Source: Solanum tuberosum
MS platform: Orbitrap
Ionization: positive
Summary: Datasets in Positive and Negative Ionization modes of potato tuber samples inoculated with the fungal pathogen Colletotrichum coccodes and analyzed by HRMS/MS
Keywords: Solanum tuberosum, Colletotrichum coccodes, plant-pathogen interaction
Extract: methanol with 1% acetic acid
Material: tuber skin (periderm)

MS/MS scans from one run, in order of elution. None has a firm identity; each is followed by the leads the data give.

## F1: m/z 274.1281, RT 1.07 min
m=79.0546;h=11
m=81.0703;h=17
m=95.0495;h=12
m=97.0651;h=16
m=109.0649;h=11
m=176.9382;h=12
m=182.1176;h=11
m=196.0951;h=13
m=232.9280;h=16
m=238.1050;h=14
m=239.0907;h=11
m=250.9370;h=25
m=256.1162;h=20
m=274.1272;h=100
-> Losses from the precursor: H2O + NH3 to 239.0907. Low-mass fragments fit 109.0649 C7H9O+, 97.0651 C6H9O+, 95.0495 C6H7O+, 81.0703 C6H9+, 79.0546 C6H7+. Formula: undetermined. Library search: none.

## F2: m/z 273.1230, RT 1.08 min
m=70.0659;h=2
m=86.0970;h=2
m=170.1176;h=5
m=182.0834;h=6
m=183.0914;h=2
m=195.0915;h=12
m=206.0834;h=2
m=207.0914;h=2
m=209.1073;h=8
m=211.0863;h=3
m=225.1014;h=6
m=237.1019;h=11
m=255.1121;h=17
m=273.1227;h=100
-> Likely formula C15H16N2O3 ([M+H]+, ion C15H17N2O3+). Likely class: Harmala alkaloids. Confidence 0.98.
Chance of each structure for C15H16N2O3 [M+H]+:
  0.19 OCC(O)C(O)Cc1nccc2c1[nH]c1ccccc12 (in silico)
  0.04 4-(9H-Pyrido[3,4-b]indol-1-yl)-1,2,4-butanetriol, OCC(O)CC(O)c1nccc2c1[nH]c1ccccc12
  0.77 not listed
Peak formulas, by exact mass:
  m/z 70.0659 C4H8N+
  m/z 86.0970 C5H12N+
  m/z 182.0834 C12H10N2+•
  m/z 183.0914 C12H11N2+
  m/z 195.0915 C13H11N2+
  m/z 206.0834 C14H10N2+•
  m/z 207.0914 C14H11N2+
  m/z 209.1073 C14H13N2+
  m/z 211.0863 C13H11N2O+
  m/z 237.1019 C15H13N2O+
  m/z 273.1227 C15H17N2O3+ precursor

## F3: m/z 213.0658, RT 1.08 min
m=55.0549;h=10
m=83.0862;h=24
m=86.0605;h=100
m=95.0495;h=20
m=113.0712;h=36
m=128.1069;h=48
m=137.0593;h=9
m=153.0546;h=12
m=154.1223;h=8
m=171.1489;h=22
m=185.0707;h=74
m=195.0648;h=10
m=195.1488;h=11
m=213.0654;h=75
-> Tentative composition C12H9N2O2+.

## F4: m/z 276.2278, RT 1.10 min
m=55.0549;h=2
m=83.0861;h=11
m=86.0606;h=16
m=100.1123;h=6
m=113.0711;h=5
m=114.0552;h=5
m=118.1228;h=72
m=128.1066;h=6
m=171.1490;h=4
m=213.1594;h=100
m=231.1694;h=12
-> Formula candidates: C13H30N3O3+ (score 0.78, explains 89%). Top candidate: [M+H]+ of C13H29N3O3. Assuming C13H30N3O3+: fragment formulas: 213.1594 C11H21N2O2+, 171.1490 C9H19N2O+, 128.1066 C7H14NO+, 118.1228 C6H16NO+, 114.0552 C5H8NO2+, 113.0711 C5H9N2O+, 100.1123 C6H14N+, 86.0606 C4H8NO+, 83.0861 C6H11+. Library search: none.

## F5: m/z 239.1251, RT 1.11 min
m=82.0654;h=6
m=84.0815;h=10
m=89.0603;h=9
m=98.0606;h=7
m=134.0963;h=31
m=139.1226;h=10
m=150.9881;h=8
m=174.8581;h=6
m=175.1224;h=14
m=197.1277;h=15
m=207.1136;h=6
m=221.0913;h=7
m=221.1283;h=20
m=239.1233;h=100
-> Low-mass fragments fit 134.0963 C9H12N+, 89.0603 C4H9O2+, 82.0654 C5H8N+. Often a marker: 89.0603 (polyethylene glycol unit); isomers are possible. Formula: undetermined. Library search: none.

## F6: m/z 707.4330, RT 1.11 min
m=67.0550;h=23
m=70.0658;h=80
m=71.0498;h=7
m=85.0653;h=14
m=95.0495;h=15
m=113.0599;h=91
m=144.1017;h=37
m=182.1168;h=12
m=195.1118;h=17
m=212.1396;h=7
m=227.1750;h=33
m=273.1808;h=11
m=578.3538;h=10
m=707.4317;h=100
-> Low-mass fragments fit 113.0599 C6H9O2+, 95.0495 C6H7O+, 85.0653 C5H9O+, 71.0498 C4H7O+, 70.0658 C4H8N+, 67.0550 C5H7+. Often a marker: 70.0658 (proline immonium); isomers are possible. Formula: undetermined. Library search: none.

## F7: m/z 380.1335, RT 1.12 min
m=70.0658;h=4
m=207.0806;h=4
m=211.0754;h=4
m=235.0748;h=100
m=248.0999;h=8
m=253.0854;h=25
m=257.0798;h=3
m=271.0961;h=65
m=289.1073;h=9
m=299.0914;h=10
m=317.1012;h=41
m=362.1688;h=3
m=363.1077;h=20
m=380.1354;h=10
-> Likely formula C18H18O8 ([M+NH4]+, ion C18H22NO8+).

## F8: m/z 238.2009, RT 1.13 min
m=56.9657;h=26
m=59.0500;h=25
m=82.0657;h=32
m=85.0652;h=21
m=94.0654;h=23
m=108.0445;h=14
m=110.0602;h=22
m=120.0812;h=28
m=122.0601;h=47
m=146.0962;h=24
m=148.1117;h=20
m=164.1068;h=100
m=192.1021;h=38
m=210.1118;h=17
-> Tentative composition C11H28NO4+. The call may need more than this one scan.

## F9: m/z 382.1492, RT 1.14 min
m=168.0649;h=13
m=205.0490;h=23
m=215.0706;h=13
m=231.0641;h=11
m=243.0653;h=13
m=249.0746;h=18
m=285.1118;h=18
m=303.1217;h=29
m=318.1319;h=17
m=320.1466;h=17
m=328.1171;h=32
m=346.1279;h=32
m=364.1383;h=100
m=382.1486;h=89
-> Likely formula C18H23NO8 ([M+H]+, ion C18H24NO8+).

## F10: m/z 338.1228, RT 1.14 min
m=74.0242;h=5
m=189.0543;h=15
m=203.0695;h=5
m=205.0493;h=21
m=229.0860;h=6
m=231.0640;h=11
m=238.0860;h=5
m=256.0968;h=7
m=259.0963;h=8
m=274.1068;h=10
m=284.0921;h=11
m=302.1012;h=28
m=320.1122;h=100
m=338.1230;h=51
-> Likely formula C16H19NO7 ([M+H]+, ion C16H20NO7+).

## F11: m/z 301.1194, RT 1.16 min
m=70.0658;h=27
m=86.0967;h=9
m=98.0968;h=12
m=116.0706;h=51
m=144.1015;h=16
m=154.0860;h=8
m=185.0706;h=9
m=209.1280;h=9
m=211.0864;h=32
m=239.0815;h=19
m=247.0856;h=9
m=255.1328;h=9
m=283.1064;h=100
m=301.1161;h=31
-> Tentative composition C16H17N2O4+. A better scan would help confirm this. Confidence 0.60.
Peak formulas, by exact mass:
  m/z 70.0658 C4H8N+
  m/z 98.0968 C6H12N+
  m/z 116.0706 C5H10NO2+
  m/z 154.0860 C8H12NO2+
  m/z 185.0706 C11H9N2O+
  m/z 211.0864 C13H11N2O+
  m/z 239.0815 C14H11N2O2+
  m/z 301.1161 C16H17N2O4+ precursor

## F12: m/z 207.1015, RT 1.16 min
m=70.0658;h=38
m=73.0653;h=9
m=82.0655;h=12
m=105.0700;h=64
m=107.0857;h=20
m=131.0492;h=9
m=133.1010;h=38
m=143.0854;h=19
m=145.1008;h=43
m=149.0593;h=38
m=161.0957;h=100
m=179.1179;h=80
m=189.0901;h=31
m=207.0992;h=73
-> Losses from the precursor: CH2O2 to 161.0957, CH2O2 + H2O to 143.0854, C2H2O3 to 133.1010. Low-mass fragments fit 143.0854 C11H11+, 133.1010 C10H13+, 107.0857 C8H11+, 105.0700 C8H9+, 82.0655 C5H8N+, 73.0653 C4H9O+, 70.0658 C4H8N+. Often a marker: 70.0658 (proline immonium); isomers are possible. Formula: undetermined. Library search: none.

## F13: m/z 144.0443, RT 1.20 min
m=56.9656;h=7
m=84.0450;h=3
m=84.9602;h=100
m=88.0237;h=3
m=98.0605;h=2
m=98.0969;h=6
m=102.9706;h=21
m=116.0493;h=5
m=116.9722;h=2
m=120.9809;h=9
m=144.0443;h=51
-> Tentative composition C9H6NO+. Much of the strong signal is not assigned to this ion.

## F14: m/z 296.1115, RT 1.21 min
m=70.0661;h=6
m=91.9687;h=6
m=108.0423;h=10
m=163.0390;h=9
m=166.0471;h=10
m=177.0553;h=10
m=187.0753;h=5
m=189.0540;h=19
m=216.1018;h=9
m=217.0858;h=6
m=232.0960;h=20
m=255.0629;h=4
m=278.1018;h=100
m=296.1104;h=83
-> Losses from the precursor: H2O to 278.1018, CH2O2 + H2O to 232.0960. Formula candidates: C14H18NO6+ (score 0.87, explains 63%). Top candidate: [M+H]+ of C14H17NO6. Assuming C14H18NO6+: main product ions: 278.1018 C14H16NO5+, 217.0858 C13H13O3+, 216.1018 C13H14NO2+, 187.0753 C12H11O2+, 177.0553 C10H9O3+, 163.0390 C9H7O3+, 70.0661 C4H8N+. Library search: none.

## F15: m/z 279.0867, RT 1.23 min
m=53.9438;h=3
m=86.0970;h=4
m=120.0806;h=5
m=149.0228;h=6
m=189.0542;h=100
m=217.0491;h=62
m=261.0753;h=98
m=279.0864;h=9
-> Likely formula C14H14O6 ([M+H]+, ion C14H15O6+). Confidence 0.78.
Peak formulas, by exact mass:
  m/z 149.0228 C8H5O3+
  m/z 189.0542 C11H9O3+
  m/z 217.0491 C12H9O4+
  m/z 261.0753 C14H13O5+
  m/z 279.0864 C14H15O6+ precursor

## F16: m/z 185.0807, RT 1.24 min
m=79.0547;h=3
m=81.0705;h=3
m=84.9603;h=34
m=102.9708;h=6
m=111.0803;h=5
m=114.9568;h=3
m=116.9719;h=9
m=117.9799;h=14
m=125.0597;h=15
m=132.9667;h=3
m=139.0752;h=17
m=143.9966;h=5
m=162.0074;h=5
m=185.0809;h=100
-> Tentative composition C9H13O4+.

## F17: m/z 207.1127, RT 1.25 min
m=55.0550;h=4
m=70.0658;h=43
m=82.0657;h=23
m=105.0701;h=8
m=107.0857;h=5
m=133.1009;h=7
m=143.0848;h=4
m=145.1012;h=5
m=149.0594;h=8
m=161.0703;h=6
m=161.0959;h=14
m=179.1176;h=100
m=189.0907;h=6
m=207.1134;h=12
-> Likely formula C11H14N2O2 ([M+H]+, ion C11H15N2O2+). Likely class: Carboxylic acids and derivatives. Confidence 0.74.
Peak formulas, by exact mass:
  m/z 70.0658 C4H8N+
  m/z 82.0657 C5H8N+
  m/z 105.0701 C8H9+
  m/z 107.0857 C8H11+
  m/z 133.1009 C10H13+
  m/z 149.0594 C9H9O2+
  m/z 179.1176 C10H15N2O+
  m/z 207.1134 C11H15N2O2+ precursor

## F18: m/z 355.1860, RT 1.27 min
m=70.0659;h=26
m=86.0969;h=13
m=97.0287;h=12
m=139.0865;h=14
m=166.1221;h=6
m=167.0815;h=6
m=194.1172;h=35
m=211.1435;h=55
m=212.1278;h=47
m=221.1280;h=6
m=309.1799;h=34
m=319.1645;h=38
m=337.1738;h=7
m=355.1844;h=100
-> Low-mass fragments fit 97.0287 C5H5O2+, 86.0969 C5H12N+, 70.0659 C4H8N+. Often a marker: 86.0969 (leucine or isoleucine immonium), 70.0659 (proline immonium); isomers are possible. Formula: undetermined. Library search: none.

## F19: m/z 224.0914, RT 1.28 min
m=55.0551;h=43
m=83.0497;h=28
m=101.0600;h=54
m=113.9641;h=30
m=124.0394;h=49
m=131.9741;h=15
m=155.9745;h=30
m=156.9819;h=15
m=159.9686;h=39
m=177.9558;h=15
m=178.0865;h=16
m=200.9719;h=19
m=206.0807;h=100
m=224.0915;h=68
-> Likely formula C11H14NO4 ([M]+, ion C11H14NO4+). Confidence 0.76.
Chance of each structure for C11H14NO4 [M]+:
  0.11 O=C(O)CCCC[n+]1cccc(C(=O)O)c1 (in silico)
  0.89 not listed
Peak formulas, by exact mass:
  m/z 55.0551 C4H7+
  m/z 83.0497 C5H7O+
  m/z 101.0600 C5H9O2+
  m/z 124.0394 C6H6NO2+
  m/z 178.0865 C10H12NO2+
  m/z 206.0807 C11H12NO3+
  m/z 224.0915 C11H14NO4+ precursor

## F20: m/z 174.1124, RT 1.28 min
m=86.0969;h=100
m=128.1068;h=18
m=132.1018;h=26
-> Tentatively N-acetyl-l-leucine, CC(=O)NC(CC(C)C)C(=O)O or a related isomer (C8H15NO3, [M+H]+). Likely class: Carboxylic acids and derivatives. Confidence 0.63.
Chance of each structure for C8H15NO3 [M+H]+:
  0.63 N-acetyl-l-leucine, CC(=O)NC(CC(C)C)C(=O)O
  0.06 N-Acetyl-allo-isoleucine, CCC(C)C(NC(C)=O)C(=O)O
  0.06 N-acetyl-d-norleucine, CCCCC(NC(C)=O)C(=O)O
  0.25 not listed
Peak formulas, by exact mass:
  m/z 86.0969 C5H12N+
  m/z 128.1068 C7H14NO+
  m/z 132.1018 C6H14NO2+

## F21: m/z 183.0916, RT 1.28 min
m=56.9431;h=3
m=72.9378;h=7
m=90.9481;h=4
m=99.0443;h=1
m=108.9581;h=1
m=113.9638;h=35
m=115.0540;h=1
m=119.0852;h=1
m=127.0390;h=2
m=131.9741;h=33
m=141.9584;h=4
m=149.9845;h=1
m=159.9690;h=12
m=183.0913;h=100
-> Likely inorganic or metal-containing ion. Confidence 0.80.

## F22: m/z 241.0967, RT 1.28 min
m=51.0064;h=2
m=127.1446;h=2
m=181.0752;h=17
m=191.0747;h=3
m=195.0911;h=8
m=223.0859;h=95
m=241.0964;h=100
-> Losses from the precursor: H2O to 223.0859, C2H4O2 to 181.0752. Formula: undetermined. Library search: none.

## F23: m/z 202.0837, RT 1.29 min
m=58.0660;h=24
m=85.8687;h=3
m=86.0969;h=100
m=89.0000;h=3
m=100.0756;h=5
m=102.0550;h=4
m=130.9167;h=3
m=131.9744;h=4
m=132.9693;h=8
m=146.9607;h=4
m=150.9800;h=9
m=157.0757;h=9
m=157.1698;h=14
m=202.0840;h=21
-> Tentative composition C10H13NNaO2+. May be an in-source fragment.

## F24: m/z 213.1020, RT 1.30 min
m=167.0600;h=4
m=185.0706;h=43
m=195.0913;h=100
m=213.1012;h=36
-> Likely formula C13H12N2O ([M+H]+, ion C13H13N2O+). Confidence 0.89.
Chance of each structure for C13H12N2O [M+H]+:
  0.11 Cordysinin C, CC(O)c1nccc2c1[nH]c1ccccc12
  0.89 not listed
Peak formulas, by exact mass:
  m/z 185.0706 C11H9N2O+
  m/z 195.0913 C13H11N2+
  m/z 213.1012 C13H13N2O+ precursor

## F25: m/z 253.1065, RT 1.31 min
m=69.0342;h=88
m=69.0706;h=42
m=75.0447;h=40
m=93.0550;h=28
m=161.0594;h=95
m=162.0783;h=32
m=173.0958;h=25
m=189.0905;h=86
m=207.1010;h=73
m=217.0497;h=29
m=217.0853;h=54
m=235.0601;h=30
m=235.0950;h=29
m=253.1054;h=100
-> Losses from the precursor: 2 H2O to 217.0853, CH2O2 to 207.1010, CH2O2 + H2O to 189.0905. Low-mass fragments fit 93.0550 C3H9O3+, 75.0447 C3H7O2+, 69.0706 C5H9+, 69.0342 C4H5O+. Formula: undetermined. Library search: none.

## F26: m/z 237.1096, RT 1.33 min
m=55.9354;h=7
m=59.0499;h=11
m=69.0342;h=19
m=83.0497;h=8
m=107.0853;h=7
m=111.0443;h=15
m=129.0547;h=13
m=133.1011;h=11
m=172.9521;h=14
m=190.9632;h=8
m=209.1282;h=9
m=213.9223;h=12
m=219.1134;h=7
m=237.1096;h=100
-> Low-mass fragments fit 129.0547 C6H9O3+, 111.0443 C6H7O2+, 107.0853 C8H11+, 83.0497 C5H7O+, 69.0342 C4H5O+, 59.0499 C3H7O+. Formula: undetermined. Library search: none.

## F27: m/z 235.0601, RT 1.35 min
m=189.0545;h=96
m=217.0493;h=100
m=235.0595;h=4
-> Likely formula C12H10O5 ([M+H]+, ion C12H11O5+). Confidence 0.79.
Peak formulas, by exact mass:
  m/z 189.0545 C11H9O3+
  m/z 217.0493 C12H9O4+
  m/z 235.0595 C12H11O5+ precursor

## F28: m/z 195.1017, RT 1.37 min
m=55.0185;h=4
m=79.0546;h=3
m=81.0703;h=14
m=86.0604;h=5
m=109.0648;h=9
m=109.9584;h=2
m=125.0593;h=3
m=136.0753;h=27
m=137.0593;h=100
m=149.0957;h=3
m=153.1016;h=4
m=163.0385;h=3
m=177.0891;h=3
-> Likely formula C11H14O3 ([M+H]+, ion C11H15O3+). Confidence 0.75.
Peak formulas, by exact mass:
  m/z 81.0703 C6H9+
  m/z 109.0648 C7H9O+
  m/z 137.0593 C8H9O2+

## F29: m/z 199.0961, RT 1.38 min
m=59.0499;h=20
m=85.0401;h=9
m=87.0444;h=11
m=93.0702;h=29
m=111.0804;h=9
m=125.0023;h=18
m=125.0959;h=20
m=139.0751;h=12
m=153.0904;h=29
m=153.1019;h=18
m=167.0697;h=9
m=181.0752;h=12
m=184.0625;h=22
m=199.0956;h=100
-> Losses from the precursor: CH4O to 167.0697, CH2O2 to 153.0904, C2H4O2 to 139.0751, C2H2O3 to 125.0959. Low-mass fragments fit 93.0702 C7H9+, 87.0444 C4H7O2+, 59.0499 C3H7O+. Formula: undetermined. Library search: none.
